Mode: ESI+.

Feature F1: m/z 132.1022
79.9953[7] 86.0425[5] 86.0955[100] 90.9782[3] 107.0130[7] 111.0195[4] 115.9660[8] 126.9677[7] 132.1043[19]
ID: C6H14NO2+; most likely C6H13NO2 as [M+H]+. No structure assigned. This scan alone may not settle the call. Eluted at 410 s.
Fragment ions: 86.0955 C5H12N+ (loss of CH2O2)
Ranked candidates for C6H13NO2 [M+H]+: Leucine, CC(C)CC(N)C(=O)O 0.47; Isoleucine, CCC(C)C(N)C(=O)O 0.06; other 0.47

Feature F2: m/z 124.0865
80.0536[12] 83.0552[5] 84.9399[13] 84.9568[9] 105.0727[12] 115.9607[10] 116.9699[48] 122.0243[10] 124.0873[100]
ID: Ion formula C6H10N3+; adduct and structure open. This scan alone may not settle the call. Eluted at 413 s.

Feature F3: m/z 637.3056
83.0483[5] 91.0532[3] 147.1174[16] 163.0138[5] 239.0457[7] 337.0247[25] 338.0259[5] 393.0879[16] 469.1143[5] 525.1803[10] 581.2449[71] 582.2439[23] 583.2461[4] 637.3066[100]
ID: Ion formula probably C33H51O8P2+. Eluted at 425 s.
Fragment ions: 83.0483 C5H7O+; 147.1174 C11H15+; 393.0879 C15H23O8P2+; 525.1803 C25H35O8P2+; 581.2449 C29H43O8P2+ (loss of C4H8); 637.3066 precursor
Ranked candidates for C33H50O8P2 [M+H]+: CC(C)(C)c1ccc(OP2(=O)OCC3(CO2)COP(=O)(Oc2ccc(C(C)(C)C)cc2C(C)(C)C)OC3)c(C(C)(C)C)c1 0.47; other 0.53

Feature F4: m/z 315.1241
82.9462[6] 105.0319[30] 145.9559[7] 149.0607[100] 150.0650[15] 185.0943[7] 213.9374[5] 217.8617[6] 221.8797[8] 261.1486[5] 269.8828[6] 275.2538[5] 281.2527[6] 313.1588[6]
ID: [M+H]+ of C18H18O5; probably Diethylene glycol dibenzoate, O=C(OCCOCCOC(=O)c1ccccc1)c1ccccc1 or a near isomer. Eluted at 428 s.
Fragment ions: 149.0607 C9H9O2+
Ranked candidates for C18H18O5 [M+H]+: Diethylene glycol dibenzoate, O=C(OCCOCCOC(=O)c1ccccc1)c1ccccc1 0.43; other 0.57

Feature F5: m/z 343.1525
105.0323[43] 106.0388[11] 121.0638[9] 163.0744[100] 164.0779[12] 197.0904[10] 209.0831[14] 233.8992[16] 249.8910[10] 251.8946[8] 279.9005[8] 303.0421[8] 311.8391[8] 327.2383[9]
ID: Tentatively Di(propylene glycol) dibenzoate, CC(COCC(C)OC(=O)c1ccccc1)OC(=O)c1ccccc1 (C20H22O5, [M+H]+). Eluted at 430 s.

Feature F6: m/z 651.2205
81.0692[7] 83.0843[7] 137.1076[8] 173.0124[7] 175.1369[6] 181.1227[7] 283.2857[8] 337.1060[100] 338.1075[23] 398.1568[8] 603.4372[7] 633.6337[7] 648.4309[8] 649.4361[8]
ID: Ion formula C36H36NaO10+; adduct and structure open. This scan alone may not settle the call. Eluted at 432 s.
Fragment ions: 81.0692 C6H9+; 181.1227 C11H17O2+

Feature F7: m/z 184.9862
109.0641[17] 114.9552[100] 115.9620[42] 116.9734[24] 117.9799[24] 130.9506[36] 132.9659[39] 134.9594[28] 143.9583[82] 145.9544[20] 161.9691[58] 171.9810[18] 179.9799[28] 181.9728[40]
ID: Likely inorganic or metal-containing ion. Eluted at 433 s.

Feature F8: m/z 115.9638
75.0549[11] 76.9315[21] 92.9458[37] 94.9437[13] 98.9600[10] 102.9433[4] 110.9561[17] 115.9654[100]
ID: Likely inorganic or metal-containing ion. Eluted at 442 s.

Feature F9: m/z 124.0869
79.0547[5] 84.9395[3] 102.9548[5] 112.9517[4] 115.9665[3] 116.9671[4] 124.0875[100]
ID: Ion formula probably C6H10N3+. This scan alone may not settle the call. Eluted at 449 s.

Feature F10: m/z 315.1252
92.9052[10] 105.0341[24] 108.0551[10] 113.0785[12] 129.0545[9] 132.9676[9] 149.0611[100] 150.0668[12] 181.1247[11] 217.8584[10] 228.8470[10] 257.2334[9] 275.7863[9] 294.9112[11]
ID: [M+H]+ of C18H18O5; a weak lead is Diethylene glycol dibenzoate, O=C(OCCOCCOC(=O)c1ccccc1)c1ccccc1 or something close to it. Eluted at 462 s.
Fragment ions: 105.0341 C7H5O+; 129.0545 C6H9O3+; 149.0611 C9H9O2+
Ranked candidates for C18H18O5 [M+H]+: Diethylene glycol dibenzoate, O=C(OCCOCCOC(=O)c1ccccc1)c1ccccc1 0.43; other 0.57

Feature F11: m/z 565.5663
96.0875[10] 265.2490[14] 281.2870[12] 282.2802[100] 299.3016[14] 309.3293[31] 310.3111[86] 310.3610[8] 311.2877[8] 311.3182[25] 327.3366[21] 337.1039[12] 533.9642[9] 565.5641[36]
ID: [M+H]+ of C36H72N2O2; a weak lead is N-[2-(hexadecanoylamino)ethyl]octadecanamide, CCCCCCCCCCCCCCCCCC(=O)NCCNC(=O)CCCCCCCCCCCCCCC or something close to it. This scan alone may not settle the call. Eluted at 465 s.
Fragment ions: 282.2802 C18H36NO+; 309.3293 C20H41N2+; 310.3111 C20H40NO+; 327.3366 C20H43N2O+; 565.5641 precursor
Ranked candidates for C36H72N2O2 [M+H]+: N-[2-(hexadecanoylamino)ethyl]octadecanamide, CCCCCCCCCCCCCCCCCC(=O)NCCNC(=O)CCCCCCCCCCCCCCC 0.67; other 0.33

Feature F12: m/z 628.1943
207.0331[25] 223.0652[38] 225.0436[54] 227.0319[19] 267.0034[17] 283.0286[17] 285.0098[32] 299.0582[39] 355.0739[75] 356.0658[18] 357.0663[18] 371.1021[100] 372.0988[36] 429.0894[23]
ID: Likely siloxane background ion. This scan alone may not settle the call. Eluted at 475 s.

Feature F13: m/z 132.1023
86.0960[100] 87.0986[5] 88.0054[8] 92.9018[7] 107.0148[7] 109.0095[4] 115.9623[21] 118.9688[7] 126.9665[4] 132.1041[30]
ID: [M+H]+ of C6H13NO2; a weak lead is Leucine, CC(C)CC(N)C(=O)O or something close to it. Likely class: Carboxylic acids and derivatives. Eluted at 478 s.
Fragment ions: 86.0960 C5H12N+ (loss of CH2O2)
Ranked candidates for C6H13NO2 [M+H]+: Leucine, CC(C)CC(N)C(=O)O 0.51; Isoleucine, CCC(C)C(N)C(=O)O 0.07; other 0.42

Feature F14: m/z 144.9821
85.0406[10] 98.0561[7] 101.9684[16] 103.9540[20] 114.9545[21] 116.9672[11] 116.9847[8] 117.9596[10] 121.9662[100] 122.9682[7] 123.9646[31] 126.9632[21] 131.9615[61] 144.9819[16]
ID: Ion formula probably C5H2N2NaS+. Some main peaks are unassigned, so the spectrum may be mixed. Eluted at 482 s.

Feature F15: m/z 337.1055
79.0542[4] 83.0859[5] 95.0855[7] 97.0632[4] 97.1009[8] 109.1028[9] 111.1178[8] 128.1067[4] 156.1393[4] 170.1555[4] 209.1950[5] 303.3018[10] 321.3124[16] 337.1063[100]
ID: Ion formula probably C18H18NaO5+. Eluted at 485 s.

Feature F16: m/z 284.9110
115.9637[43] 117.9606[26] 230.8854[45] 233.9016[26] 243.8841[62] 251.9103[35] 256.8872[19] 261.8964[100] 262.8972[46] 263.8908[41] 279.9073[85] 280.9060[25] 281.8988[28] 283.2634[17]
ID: Likely inorganic or metal-containing ion. This scan alone may not settle the call. Eluted at 491 s.

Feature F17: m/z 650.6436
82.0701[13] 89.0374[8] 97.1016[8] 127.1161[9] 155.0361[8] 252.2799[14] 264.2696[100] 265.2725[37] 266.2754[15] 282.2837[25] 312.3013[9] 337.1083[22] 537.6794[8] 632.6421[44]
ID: C42H84NO3+; most likely C42H83NO3 as [M+H]+. No structure assigned. Eluted at 498 s.

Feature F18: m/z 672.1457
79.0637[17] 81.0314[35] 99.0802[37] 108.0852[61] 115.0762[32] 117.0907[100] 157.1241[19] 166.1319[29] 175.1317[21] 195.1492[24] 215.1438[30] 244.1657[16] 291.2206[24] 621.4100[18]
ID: Fragments with one fitting formula: 115.0762 C6H11O2+. Eluted at 501 s.

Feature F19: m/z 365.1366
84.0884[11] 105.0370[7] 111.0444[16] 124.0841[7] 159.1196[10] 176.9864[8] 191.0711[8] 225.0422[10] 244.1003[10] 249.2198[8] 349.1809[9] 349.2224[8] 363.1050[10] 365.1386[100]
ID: Ion formula probably C20H22NaO5+. This ion alone may not settle the call. Eluted at 502 s.

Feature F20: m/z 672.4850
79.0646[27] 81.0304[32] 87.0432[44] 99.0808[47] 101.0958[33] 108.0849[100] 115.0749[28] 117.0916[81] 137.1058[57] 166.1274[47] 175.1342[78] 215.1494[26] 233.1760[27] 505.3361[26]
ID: Fragments with one fitting formula: 87.0432 C4H7O2+. Eluted at 504 s.

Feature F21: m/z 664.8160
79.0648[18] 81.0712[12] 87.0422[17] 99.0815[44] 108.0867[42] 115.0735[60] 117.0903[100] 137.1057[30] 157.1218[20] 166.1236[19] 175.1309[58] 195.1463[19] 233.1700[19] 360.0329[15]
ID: Fragments with one fitting formula: 166.1236 C10H16NO+, 99.0815 C6H11O+, 81.0712 C6H9+. Eluted at 505 s.

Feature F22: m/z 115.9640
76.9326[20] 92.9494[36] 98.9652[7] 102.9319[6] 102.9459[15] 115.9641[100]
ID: Likely inorganic or metal-containing ion. This scan alone may not settle the call. Eluted at 506 s.

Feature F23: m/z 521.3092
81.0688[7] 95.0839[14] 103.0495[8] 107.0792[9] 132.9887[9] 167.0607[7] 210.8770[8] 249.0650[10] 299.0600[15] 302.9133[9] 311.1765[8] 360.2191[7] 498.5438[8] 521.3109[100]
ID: Fragments with one fitting formula: 103.0495 C3H7N2O2+. Eluted at 506 s.

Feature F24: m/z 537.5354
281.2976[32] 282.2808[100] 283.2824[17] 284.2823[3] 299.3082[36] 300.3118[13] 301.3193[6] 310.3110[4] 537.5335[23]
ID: [M+H]+ of C34H68N2O2; a weak lead is N-[2-(hexadecanoylamino)ethyl]hexadecanamide, CCCCCCCCCCCCCCCC(=O)NCCNC(=O)CCCCCCCCCCCCCCC or something close to it. Likely class: Fatty Acyls. Eluted at 507 s.
Fragment ions: 281.2976 C18H37N2+; 282.2808 C18H36NO+; 299.3082 C18H39N2O+; 310.3110 C20H40NO+; 537.5335 precursor
Ranked candidates for C34H68N2O2 [M+H]+: N-[2-(hexadecanoylamino)ethyl]hexadecanamide, CCCCCCCCCCCCCCCC(=O)NCCNC(=O)CCCCCCCCCCCCCCC 0.65; other 0.35

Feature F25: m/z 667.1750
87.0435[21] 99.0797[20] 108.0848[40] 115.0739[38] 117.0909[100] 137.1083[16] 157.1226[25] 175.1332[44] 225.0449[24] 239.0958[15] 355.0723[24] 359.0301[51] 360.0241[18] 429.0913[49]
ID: Likely siloxane background ion. This scan alone may not settle the call. Eluted at 508 s.

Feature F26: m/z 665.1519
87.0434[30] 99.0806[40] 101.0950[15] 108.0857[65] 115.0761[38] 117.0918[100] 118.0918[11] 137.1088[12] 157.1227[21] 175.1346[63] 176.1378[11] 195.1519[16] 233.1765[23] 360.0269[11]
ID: Fragments with one fitting formula: 137.1088 C8H13N2+, 117.0918 C6H13O2+, 115.0761 C6H11O2+, 87.0434 C4H7O2+. Eluted at 510 s.

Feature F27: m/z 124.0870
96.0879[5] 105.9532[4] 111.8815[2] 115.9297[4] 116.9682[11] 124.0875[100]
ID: C6H10N3+; most likely C6H9N3 as [M+H]+. No structure assigned. Eluted at 511 s.

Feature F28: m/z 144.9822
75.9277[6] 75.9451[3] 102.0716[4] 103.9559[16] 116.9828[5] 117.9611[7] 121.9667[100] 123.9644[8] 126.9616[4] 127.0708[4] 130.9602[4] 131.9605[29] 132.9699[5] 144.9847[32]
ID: Likely inorganic or metal-containing ion. Eluted at 514 s.

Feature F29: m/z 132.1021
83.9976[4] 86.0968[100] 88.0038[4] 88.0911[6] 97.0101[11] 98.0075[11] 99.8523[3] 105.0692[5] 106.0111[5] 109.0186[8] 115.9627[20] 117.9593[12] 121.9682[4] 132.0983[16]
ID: [M+H]+ of C6H13NO2; a weak lead is Leucine, CC(C)CC(N)C(=O)O or something close to it. Likely class: Carboxylic acids and derivatives. Eluted at 515 s.
Fragment ions: 86.0968 C5H12N+ (loss of CH2O2)
Ranked candidates for C6H13NO2 [M+H]+: Leucine, CC(C)CC(N)C(=O)O 0.51; Isoleucine, CCC(C)C(N)C(=O)O 0.07; other 0.42

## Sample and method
MS platform: maXis
Sample metadata: run type: blank
Project: CMI - UVA Fecal Metabolomics 10.11.2018
Tags: CMI, GNPS, Fecal, Metabolomics
